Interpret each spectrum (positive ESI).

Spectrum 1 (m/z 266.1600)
57.033;5 (C3H5O+)
60.081;9 (C3H10N+)
61.028;3
69.033;9 (C4H5O+)
71.049;3
73.028;6 (C3H5O2+)
81.033;6 (C5H5O+)
85.028;14 (C4H5O2+)
87.044;20 (C4H7O2+)
97.028;6 (C5H5O2+)
98.060;3
99.044;9 (C5H7O2+)
104.081;4
104.107;100 (C5H14NO+)
109.028;5 (C6H5O2+)
266.160;19 (precursor)
Result: C11H24NO6+; most likely C11H24NO6 as [M]+. No structure assigned. Class: Organooxygen compounds. Retention 0.8 min.
Possible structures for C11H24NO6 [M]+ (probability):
  C[N+](C)(C)CCOC1OC(CO)C(O)C(O)C1O (0.52)
  C[N+](C)(C)CCOCC1OC(O)C(O)C(O)C1O (0.07)
  none of these (0.41)

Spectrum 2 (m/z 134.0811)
70.065;100 (C4H8N+ (CH2O2 + H2O lost))
71.049;77 (C4H7O+ (CH5NO2 lost))
74.023;14 (C2H4NO2+ (C3H8O lost))
88.039;4
Result: Likely NC(CCCO)C(=O)O (C5H11NO3, [M+H]+). Class: Carboxylic acids and derivatives. Retention 0.8 min.
Possible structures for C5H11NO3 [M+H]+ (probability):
  NC(CCCO)C(=O)O (0.72)
  none of these (0.28)

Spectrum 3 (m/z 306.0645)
70.065;6 (C4H8N+)
72.081;7 (C4H10N+)
84.081;10 (C5H10N+)
91.054;13 (C7H7+)
98.060;10 (C5H8NO+)
115.054;13 (C9H7+)
124.052;5
133.065;20 (C9H9O+)
135.044;21 (C8H7O2+)
136.052;99 (C8H8O2+•)
137.060;21 (C8H9O2+)
143.049;9 (C10H7O+)
144.011;5 (C5H6NO2S+)
150.031;6
151.076;7 (C9H11O2+)
155.017;9 (C7H7O2S+)
161.060;88 (C10H9O2+)
161.960;5
163.039;8 (C9H7O3+)
183.011;6 (C8H7O3S+)
190.017;6 (C6H8NO4S+)
190.077;5
199.006;100 (C8H7O4S+)
201.022;19 (C8H9O4S+)
220.037;10
225.022;9
235.061;7
289.039;8
Result: Best ion formula, uncertain: C11H16NO7S+. Retention 0.9 min.

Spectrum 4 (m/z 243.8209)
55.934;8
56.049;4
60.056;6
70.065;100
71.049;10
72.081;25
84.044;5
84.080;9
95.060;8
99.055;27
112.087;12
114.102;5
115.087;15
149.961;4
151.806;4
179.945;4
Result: Not annotated. Retention 1.0 min.

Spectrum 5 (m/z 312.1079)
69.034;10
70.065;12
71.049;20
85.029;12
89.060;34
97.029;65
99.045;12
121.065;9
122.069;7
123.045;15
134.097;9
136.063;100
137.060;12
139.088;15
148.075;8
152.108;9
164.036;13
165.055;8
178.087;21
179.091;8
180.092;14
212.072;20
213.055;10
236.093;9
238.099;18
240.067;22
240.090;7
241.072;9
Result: Best ion formula, uncertain: C14H18NO7+. Retention 1.0 min.

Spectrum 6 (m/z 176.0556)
60.044;3
68.997;4 (C3HO2+)
70.029;27 (C3H4NO+)
70.065;62 (C4H8N+)
71.049;100 (C4H7O+)
87.007;24 (C3H3O3+ (C3H7NO2 lost))
88.039;52 (C3H6NO2+ (C3H4O3 lost))
88.075;9 (C4H10NO+ (C2O4 lost))
90.055;9 (C3H8NO2+ (C3H2O3 lost))
130.050;6 (C5H8NO3+ (CH2O2 lost))
Result: Tentatively Alanine, N-(carboxyacetyl)-, CC(NC(=O)CC(=O)O)C(=O)O (C6H9NO5, [M+H]+). Class: Carboxylic acids and derivatives. Retention 1.1 min.
Possible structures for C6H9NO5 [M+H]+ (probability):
  Alanine, N-(carboxyacetyl)-, CC(NC(=O)CC(=O)O)C(=O)O (0.58)
  none of these (0.42)

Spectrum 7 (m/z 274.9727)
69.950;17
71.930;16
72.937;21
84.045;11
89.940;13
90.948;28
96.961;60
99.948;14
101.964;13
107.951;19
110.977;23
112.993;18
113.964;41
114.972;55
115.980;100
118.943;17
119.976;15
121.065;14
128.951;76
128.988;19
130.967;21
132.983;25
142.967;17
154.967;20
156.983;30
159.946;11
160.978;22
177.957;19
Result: Likely inorganic or metal-containing ion. Retention 1.2 min.

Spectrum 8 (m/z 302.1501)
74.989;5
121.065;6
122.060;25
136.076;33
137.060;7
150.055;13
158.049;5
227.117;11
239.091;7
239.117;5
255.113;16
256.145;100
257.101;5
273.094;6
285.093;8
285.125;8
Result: C16H20N3O3+; most likely C16H19N3O3 as [M+H]+. No structure assigned. Retention 1.2 min.

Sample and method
Organism or sample type: Piper
MS platform: Orbitrap ID-X
Preparation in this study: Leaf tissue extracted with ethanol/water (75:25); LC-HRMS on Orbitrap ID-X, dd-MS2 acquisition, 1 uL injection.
Extract: ethanol/water 75:25
Material: leaf
Method: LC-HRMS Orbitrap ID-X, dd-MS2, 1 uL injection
Title: Piper Plants LC-HRMS Screening
Repository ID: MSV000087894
